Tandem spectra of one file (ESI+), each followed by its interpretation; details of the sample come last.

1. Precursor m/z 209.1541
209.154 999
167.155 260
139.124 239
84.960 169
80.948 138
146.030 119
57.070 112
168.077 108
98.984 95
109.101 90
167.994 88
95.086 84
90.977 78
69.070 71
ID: Composition C13H21O2+; not identified further. This ion alone may not settle the call. Elutes at 5.4 min.

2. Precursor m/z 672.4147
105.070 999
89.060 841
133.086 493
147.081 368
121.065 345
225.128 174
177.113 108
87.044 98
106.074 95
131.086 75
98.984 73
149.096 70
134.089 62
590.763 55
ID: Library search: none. No confident formula. Low-mass fragments fit 149.096 C10H13O+, 133.086 C6H13O3+, 131.086 C10H11+, 121.065 C8H9O+, 105.070 C8H9+, 89.060 C4H9O2+, 87.044 C4H7O2+. Commonly read as 133.086 (polyethylene glycol unit), 89.060 (polyethylene glycol unit), though other structures fit. Elutes at 5.6 min.

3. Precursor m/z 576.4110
89.060 999 C4H9O2+
133.086 599 C6H13O3+
57.070 549 C4H9+
121.065 283 C8H9O+
277.217 278 C18H29O2+
233.190 228 C16H25O+
165.091 177 C10H13O2+
87.044 144 C4H7O2+
177.112 138 C8H17O4+
147.081 131 C10H11O+
122.068 59
131.071 57 C6H11O3+
91.889 51
321.243 49
ID: [M+NH4]+ of C30H54O9; best candidate, uncertain: Anapoe-X-114, CC(C)(C)CC(C)(C)c1ccc(OCCOCCOCCOCCOCCOCCOCCOCCO)cc1. Elutes at 5.5 min.
Structure candidates for C30H54O9 [M+NH4]+, most likely first: Anapoe-X-114, CC(C)(C)CC(C)(C)c1ccc(OCCOCCOCCOCCOCCOCCOCCOCCO)cc1 (0.52); CCCCCCCCc1ccc(OCCOCCOCCOCCOCCOCCOCCOCCO)cc1 (0.11); none of these (0.37)

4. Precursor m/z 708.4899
89.060 999 C4H9O2+ from *CCOCCO
133.086 572 C6H13O3+ from *CCOCCOCCO
57.070 388 C4H9+ from *C(C)(C)C
87.044 248 C4H7O2+
277.216 210 C18H29O2+ from *CCOCCOc1ccc(C(C)(C)CC(C)(C)C)cc1
233.190 205 C16H25O+ from *CCOc1ccc(C(C)(C)CC(C)(C)C)cc1
91.890 164
121.065 137 C8H9O+
177.112 124 C8H17O4+ from *CCOCCOCCOCCO
147.081 121 C10H11O+
131.071 62 C6H11O3+
149.097 62 C10H13O+
278.220 55
501.713 54
ID: [M+NH4]+ of C36H66O12, probably Octoxynol-11, CC(C)(C)CC(C)(C)c1ccc(OCCOCCOCCOCCOCCOCCOCCOCCOCCOCCOCCO)cc1. Class: Benzene and substituted derivatives. Elutes at 5.4 min.
Structure candidates for C36H66O12 [M+NH4]+, most likely first: Octoxynol-11, CC(C)(C)CC(C)(C)c1ccc(OCCOCCOCCOCCOCCOCCOCCOCCOCCOCCOCCO)cc1 (0.74); CCCCCCCCc1ccc(OCCOCCOCCOCCOCCOCCOCCOCCOCCOCCOCCO)cc1 (0.03); none of these (0.23)

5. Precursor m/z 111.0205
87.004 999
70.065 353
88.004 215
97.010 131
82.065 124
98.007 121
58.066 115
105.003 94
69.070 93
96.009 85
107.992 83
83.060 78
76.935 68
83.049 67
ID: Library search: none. No confident formula. Elutes at 5.2 min.

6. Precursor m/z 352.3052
89.060 999
195.123 844 C8H19O5+
133.086 481
71.086 221 C5H11+
57.070 215 C4H9+
85.101 205 C6H13+
80.948 183
90.977 167
335.279 151 C18H39O5+
151.097 108 C6H15O4+
177.113 80
196.127 65
107.070 59 C4H11O3+
95.086 53 C7H11+
ID: Tentatively 2-[2-[2-(2-decoxyethoxy)ethoxy]ethoxy]ethanol, CCCCCCCCCCOCCOCCOCCOCCO or a related isomer (C18H38O5, [M+NH4]+). Elutes at 5.4 min.
Structure candidates for C18H38O5 [M+NH4]+, most likely first: 2-[2-[2-(2-decoxyethoxy)ethoxy]ethoxy]ethanol, CCCCCCCCCCOCCOCCOCCOCCO (0.60); 2-[2-[2-[2-(8-methylnonoxy)ethoxy]ethoxy]ethoxy]ethanol, CC(C)CCCCCCCOCCOCCOCCOCCO (0.07); none of these (0.33)

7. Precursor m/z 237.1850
57.070 999 C4H9+
165.091 428 C10H13O2+
90.977 390
89.060 284
147.069 255
237.186 241 C15H25O2+ precursor
123.081 239 C8H11O+
146.061 215
71.086 189 C5H11+
95.086 161 C7H11+
109.102 128 C8H13+
121.102 124 C9H13+
172.978 121
221.154 121 C14H21O2+
ID: Ion C15H25O2+, likely [M+H]+ of C15H24O2; structure open. Elutes at 5.3 min.
Structure candidates for C15H24O2 [M+H]+, most likely first: 2,5-Di-tert-butyl-4-methoxyphenol, COc1cc(C(C)(C)C)c(O)cc1C(C)(C)C (0.04); 2,6-di-tert-butyl-4-methoxyphenol, COc1cc(C(C)(C)C)c(O)c(C(C)(C)C)c1 (0.03); 3,5-Di-tert-butyl-4-hydroxybenzyl alcohol, CC(C)(C)c1cc(CO)cc(C(C)(C)C)c1O (0.03); none of these (0.90)

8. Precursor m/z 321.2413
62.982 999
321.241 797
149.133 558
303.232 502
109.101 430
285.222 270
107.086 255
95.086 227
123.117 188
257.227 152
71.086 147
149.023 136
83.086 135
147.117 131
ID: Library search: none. No confident formula. Mass differences fit 2 H2O to 285.222, CH2O2 + H2O to 257.227. Low-mass fragments fit 149.133 C11H17+, 147.117 C11H15+, 123.117 C9H15+, 109.101 C8H13+, 107.086 C8H11+, 95.086 C7H11+, 83.086 C6H11+, 71.086 C5H11+. Elutes at 5.3 min.

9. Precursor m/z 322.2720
322.272 999 C18H37NNaO2+ precursor
149.024 240
71.086 203 C5H11+
69.070 166 C5H9+
83.086 130 C6H11+
109.102 128 C8H13+
149.133 116 C11H17+
85.101 115 C6H13+
57.070 109 C4H9+
123.117 107 C9H15+
90.977 105
81.070 91 C6H9+
216.019 91
111.117 88 C8H15+
ID: Ion C18H37NNaO2+, likely [M+Na]+ of C18H37NO2; structure open. This ion alone may not settle the call. Elutes at 5.3 min.

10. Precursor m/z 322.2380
57.070 999 C4H9+
89.060 984
151.097 802
85.101 772 C6H13+
71.086 747 C5H11+
109.101 326 C8H13+
95.086 249 C7H11+
97.101 232 C7H13+
83.086 230 C6H11+
135.117 212 C10H15+
121.101 190 C9H13+
305.268 190
91.890 179
133.086 157
ID: Ion C19H32NO3+, likely [M+NH4]+ of C19H28O3; structure open. Elutes at 5.5 min.

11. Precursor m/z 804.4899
105.070 999 C8H9+
89.060 798
133.086 303
225.128 199 C16H17O+
147.081 160 C10H11O+
121.065 120 C8H9O+
106.073 99
87.044 93 C4H7O2+
131.086 72 C10H11+
177.113 56
149.097 54 C10H13O+
251.143 46 C18H19O+
667.442 30
ID: Ion C44H70NO12+, likely [M+NH4]+ of C44H66O12; structure open. Elutes at 5.6 min.

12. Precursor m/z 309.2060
193.123 999 C12H17O2+
98.984 933
291.196 614 C18H27O3+
89.060 465
151.097 398 C6H15O4+
90.977 381
85.101 311 C6H13+
57.070 293 C4H9+
71.086 288 C5H11+
165.091 271 C10H13O2+
109.101 224 C8H13+
95.086 192 C7H11+
194.126 176
171.102 172 C9H15O3+
ID: Ion C18H29O4+, likely [M+H]+ of C18H28O4; structure open. Elutes at 5.3 min.

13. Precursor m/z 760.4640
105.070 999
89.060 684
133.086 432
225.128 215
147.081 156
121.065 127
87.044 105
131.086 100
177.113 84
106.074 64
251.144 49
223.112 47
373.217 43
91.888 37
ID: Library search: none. No confident formula. Low-mass fragments fit 133.086 C6H13O3+, 131.086 C10H11+, 121.065 C8H9O+, 105.070 C8H9+, 89.060 C4H9O2+, 87.044 C4H7O2+. Commonly read as 133.086 (polyethylene glycol unit), 89.060 (polyethylene glycol unit), though other structures fit. Elutes at 5.6 min.

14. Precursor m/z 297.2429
116.053 999
279.233 434 C18H31O2+
95.086 328 C7H11+
109.101 286 C8H13+
88.022 279
83.086 277 C6H11+
80.948 220
121.102 218 C9H13+
149.133 213 C11H17+
148.025 210
258.243 208
57.070 192 C4H9+
69.070 190 C5H9+
123.117 190 C9H15+
ID: Composition C18H33O3+; not identified further. Elutes at 5.4 min.

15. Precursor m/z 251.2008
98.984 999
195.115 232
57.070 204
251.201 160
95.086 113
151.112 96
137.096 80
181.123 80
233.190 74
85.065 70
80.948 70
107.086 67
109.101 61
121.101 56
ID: Composition C16H27O2+; not identified further. Some main peaks are unassigned, so the spectrum may be mixed. Elutes at 5.2 min.

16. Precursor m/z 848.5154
105.070 999 C8H9+
89.060 748
133.086 298
225.127 245 C16H17O+
147.081 134 C10H11O+
131.086 113 C10H11+
121.065 102 C8H9O+
106.073 94
87.044 82 C4H7O2+
177.113 59
517.368 42 C35H49O3+
226.131 41
358.184 36
296.341 35
ID: Ion C46H74NO13+, likely [M+NH4]+ of C46H70O13; structure open. Elutes at 5.5 min.
Structure candidates for C46H70O13 [M+NH4]+, most likely first: CC(OCCOCCOCCOCCOCCOCCOCCOCCOCCOCCOCCOCCOc1ccc(C(C)c2ccccc2)cc1)c1ccccc1 (in silico) (0.11); none of these (0.89)

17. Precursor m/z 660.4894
89.060 999 C4H9O2+
133.086 488 C6H13O3+
85.101 210 C6H13+
71.086 179 C5H11+
57.070 165 C4H9+
177.113 133 C8H17O4+
87.044 108 C4H7O2+
73.065 84 C4H9O+
117.091 81 C6H13O2+
286.082 73
91.889 73
439.533 66
345.299 66
249.949 65
ID: Tentatively CCCCCCCCCCOCCOCCOCCOCCOCCOCCOCCOCCOCCOCCOCCO or a related isomer (C32H66O12, [M+NH4]+). Elutes at 5.3 min.
Structure candidates for C32H66O12 [M+NH4]+, most likely first: CCCCCCCCCCOCCOCCOCCOCCOCCOCCOCCOCCOCCOCCOCCO (0.59); none of these (0.41)

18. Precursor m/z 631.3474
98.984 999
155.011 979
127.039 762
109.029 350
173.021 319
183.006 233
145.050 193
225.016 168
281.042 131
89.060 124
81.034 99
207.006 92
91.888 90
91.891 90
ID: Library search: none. Ranked ion formulas (unconfirmed): C28H56O13P+ 0.24. Low-mass fragments fit 145.050 C6H9O4+, 127.039 C6H7O3+, 109.029 C6H5O2+, 89.060 C4H9O2+, 81.034 C5H5O+. Elutes at 5.3 min.

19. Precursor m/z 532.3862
89.060 999
57.070 586 C4H9+ from *C(C)(C)C
133.086 545
121.065 355 C8H9O+
277.217 283 C18H29O2+ from *CCOCCOc1ccc(C(C)(C)CC(C)(C)C)cc1
233.190 236 C16H25O+ from *CCOc1ccc(C(C)(C)CC(C)(C)C)cc1
165.091 191 C10H13O2+
403.234 158 C20H35O8+ from *c1ccc(OCCOCCOCCOCCOCCOCCOCCO)cc1
147.081 118 C10H11O+
177.113 105
87.044 101 C4H7O2+
209.118 90 C12H17O3+
515.359 68 C28H51O8+
278.220 55
ID: [M+NH4]+ of C28H50O8, probably CC(C)(C)CC(C)(C)c1ccc(OCCOCCOCCOCCOCCOCCOCCO)cc1. Elutes at 5.5 min.
Structure candidates for C28H50O8 [M+NH4]+, most likely first: CC(C)(C)CC(C)(C)c1ccc(OCCOCCOCCOCCOCCOCCOCCO)cc1 (0.77); none of these (0.23)

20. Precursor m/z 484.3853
89.060 999 C4H9O2+
133.086 685 C6H13O3+
327.202 352 C14H31O8+
177.113 177 C8H17O4+
313.275 152
85.101 89 C6H13+
71.086 84 C5H11+
283.176 84 C12H27O7+
57.071 81 C4H9+
87.044 67 C4H7O2+
91.889 65
378.456 65
385.322 64
316.209 61
ID: Ion C24H54NO8+, likely [M+NH4]+ of C24H50O8; structure open. Elutes at 5.3 min.
Structure candidates for C24H50O8 [M+NH4]+, most likely first: CCCCCCCCC(C)OCCOCCOCCOCCOCCOCCOCCO (in silico) (0.07); CCCCCCCCCCOCCOCCOCCOCCOCCOCCOCCO (0.05); CCCCCCC(CCC)OCCOCCOCCOCCOCCOCCOCCO (0.05); CCCCCC(CCCC)OCCOCCOCCOCCOCCOCCOCCO (0.04); CCCCCCCC(CC)OCCOCCOCCOCCOCCOCCOCCO (in silico) (0.03); none of these (0.76)

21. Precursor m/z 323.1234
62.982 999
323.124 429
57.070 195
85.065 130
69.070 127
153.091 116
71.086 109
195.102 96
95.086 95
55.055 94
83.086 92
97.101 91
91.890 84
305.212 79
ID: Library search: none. No confident formula. Low-mass fragments fit 153.091 C9H13O2+, 97.101 C7H13+, 95.086 C7H11+, 85.065 C5H9O+, 83.086 C6H11+, 71.086 C5H11+, 69.070 C5H9+, 57.070 C4H9+. Elutes at 5.2 min.

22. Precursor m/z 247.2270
57.070 999 C4H9+
71.086 947 C5H11+
89.060 902
124.087 902
107.070 627 C4H11O3+
85.101 394 C6H13+
59.050 289 C3H7O+
98.984 279
173.021 136
64.978 118
113.042 90
83.086 67 C6H11+
136.076 61
161.096 61
ID: Tentatively 2-(2-decoxyethoxy)ethanol, CCCCCCCCCCOCCOCCO or a related isomer (C14H30O3, [M+H]+). Elutes at 5.4 min.
Structure candidates for C14H30O3 [M+H]+, most likely first: 2-(2-decoxyethoxy)ethanol, CCCCCCCCCCOCCOCCO (0.53); 2-[2-(8-methylnonoxy)ethoxy]ethanol, CC(C)CCCCCCCOCCOCCO (0.07); 2-[2-(7-methylnonoxy)ethoxy]ethanol, CCC(C)CCCCCCOCCOCCO (0.06); none of these (0.34)

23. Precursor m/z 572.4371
89.060 999 C4H9O2+
133.086 474 C6H13O3+
85.101 254 C6H13+
57.070 205 C4H9+
71.086 173 C5H11+
177.112 133 C8H17O4+
91.890 86
117.091 47 C6H13O2+
134.090 46
90.063 43
301.176 40
73.065 37
368.147 34
371.882 33
ID: Tentatively CCCCCCCCCCOCCOCCOCCOCCOCCOCCOCCOCCOCCO or a related isomer (C28H58O10, [M+NH4]+). Elutes at 5.3 min.
Structure candidates for C28H58O10 [M+NH4]+, most likely first: CCCCCCCCCCOCCOCCOCCOCCOCCOCCOCCOCCOCCO (0.51); CC(C)CCCCCCCOCCOCCOCCOCCOCCOCCOCCOCCOCCO (0.04); none of these (0.45)

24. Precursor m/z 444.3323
89.060 999
121.065 959 C8H9O+
315.180 894 C16H27O6+ from *c1ccc(OCCOCCOCCOCCOCCO)cc1
133.086 709
57.070 663 C4H9+ from *C(C)(C)C
165.091 531 C10H13O2+
427.306 223 C24H43O6+
277.217 201
209.117 188 C12H17O3+
147.081 172 C10H11O+
316.184 162
233.191 148 C16H25O+ from *CCOc1ccc(C(C)(C)CC(C)(C)C)cc1
122.069 92
177.112 83
ID: [M+NH4]+ of C24H42O6, probably CC(C)(C)CC(C)(C)c1ccc(OCCOCCOCCOCCOCCO)cc1. Elutes at 5.5 min.
Structure candidates for C24H42O6 [M+NH4]+, most likely first: CC(C)(C)CC(C)(C)c1ccc(OCCOCCOCCOCCOCCO)cc1 (0.76); none of these (0.24)

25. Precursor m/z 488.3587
89.060 999
121.065 539 C8H9O+
133.086 528
57.070 501 C4H9+ from *C(C)(C)C
165.091 407 C10H13O2+
359.206 326 C18H31O7+ from *c1ccc(OCCOCCOCCOCCOCCOCCO)cc1
277.216 295
233.190 186 C16H25O+ from *CCOc1ccc(C(C)(C)CC(C)(C)C)cc1
209.118 122 C12H17O3+
471.332 106 C26H47O7+
147.081 100 C10H11O+
177.113 98
87.044 90 C4H7O2+
360.211 85
ID: [M+NH4]+ of C26H46O7, probably CC(C)(C)CC(C)(C)c1ccc(OCCOCCOCCOCCOCCOCCO)cc1. Elutes at 5.5 min.
Structure candidates for C26H46O7 [M+NH4]+, most likely first: CC(C)(C)CC(C)(C)c1ccc(OCCOCCOCCOCCOCCOCCO)cc1 (0.77); none of these (0.23)

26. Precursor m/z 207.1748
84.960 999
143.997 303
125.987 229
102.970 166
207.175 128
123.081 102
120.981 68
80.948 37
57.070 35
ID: Best ion formula, uncertain: C14H23O+. A better scan would help confirm this. Some main peaks are unassigned, so the spectrum may be mixed. Elutes at 5.2 min.

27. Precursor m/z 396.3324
89.060 999 C4H9O2+
133.086 883 C6H13O3+
239.149 844 C10H23O6+
240.153 109
134.090 85
177.113 76 C8H17O4+
195.123 76 C8H19O5+
57.070 68 C4H9+
379.313 67
71.086 62 C5H11+
151.097 59 C6H15O4+
69.045 49
90.063 36
357.149 35
ID: Tentatively 2-[2-[2-[2-(2-decoxyethoxy)ethoxy]ethoxy]ethoxy]ethanol, CCCCCCCCCCOCCOCCOCCOCCOCCO or a related isomer (C20H42O6, [M+NH4]+). Elutes at 5.3 min.
Structure candidates for C20H42O6 [M+NH4]+, most likely first: 2-[2-[2-[2-(2-decoxyethoxy)ethoxy]ethoxy]ethoxy]ethanol, CCCCCCCCCCOCCOCCOCCOCCOCCO (0.55); CCCCC(C)CCCCOCCOCCOCCOCCOCCO (0.06); CCCCCC(CCC)COCCOCCOCCOCCOCCO (0.04); none of these (0.35)

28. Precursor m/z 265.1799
98.984 999
181.123 516 C11H17O2+
57.070 414 C4H9+
109.101 314 C8H13+
85.065 303 C5H9O+
265.180 248 C16H25O3+ precursor
95.086 196 C7H11+
71.086 178 C5H11+
121.102 169 C9H13+
135.117 157 C10H15+
195.139 125 C12H19O2+
167.107 125 C10H15O2+
151.112 116 C10H15O+
85.101 108 C6H13+
ID: Composition C16H25O3+; not identified further. Elutes at 5.6 min.

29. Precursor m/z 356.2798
227.128 999 C12H19O4+ from *c1ccc(OCCOCCOCCO)cc1
121.065 662 C8H9O+
57.070 480 C4H9+ from *C(C)(C)C
165.091 453 C10H13O2+
89.060 269
90.977 237
220.935 144
133.086 113
228.131 101
93.070 69 C7H9+
122.069 61
209.118 61
288.923 56
95.086 47 C7H11+
ID: [M+NH4]+ of C20H34O4, probably CC(C)(C)CC(C)(C)c1ccc(OCCOCCOCCO)cc1. Class: Benzene and substituted derivatives. Elutes at 5.5 min.
Structure candidates for C20H34O4 [M+NH4]+, most likely first: CC(C)(C)CC(C)(C)c1ccc(OCCOCCOCCO)cc1 (0.71); none of these (0.29)

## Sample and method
Acquired on: Q Exactive
Study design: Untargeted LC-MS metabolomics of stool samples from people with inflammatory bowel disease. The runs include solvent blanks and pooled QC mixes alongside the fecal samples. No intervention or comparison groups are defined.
Run type: blank
Study: IBD Stool Samples Metabolomics
